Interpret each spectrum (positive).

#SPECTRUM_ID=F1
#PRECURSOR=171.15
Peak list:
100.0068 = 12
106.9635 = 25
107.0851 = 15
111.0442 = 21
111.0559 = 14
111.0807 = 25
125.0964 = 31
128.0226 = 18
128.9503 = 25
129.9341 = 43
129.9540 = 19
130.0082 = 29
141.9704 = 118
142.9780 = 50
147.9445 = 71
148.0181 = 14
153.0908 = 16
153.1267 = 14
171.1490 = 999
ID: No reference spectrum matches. No confident formula. Low-mass fragments fit 125.0964 C8H13O+, 111.0807 C7H11O+. Elutes at 11.7 min.

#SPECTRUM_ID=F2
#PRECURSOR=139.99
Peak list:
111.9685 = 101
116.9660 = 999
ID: Likely inorganic or metal-containing ion. This scan alone may not settle the call. (p = 0.78). Elutes at 11.7 min.

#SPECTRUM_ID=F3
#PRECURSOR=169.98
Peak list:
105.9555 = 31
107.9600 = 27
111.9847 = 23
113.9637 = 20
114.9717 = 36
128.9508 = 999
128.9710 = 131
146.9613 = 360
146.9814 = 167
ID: Likely inorganic or metal-containing ion. (p = 0.80). Elutes at 11.7 min.

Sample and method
Listed for the study as a whole: Homo sapiens, Felis catus
Mass spectrometer: qExactive
This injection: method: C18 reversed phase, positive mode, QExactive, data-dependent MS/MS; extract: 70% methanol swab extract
Dataset: Fermentation Festival Samples GNPS
Tags: Fermentation
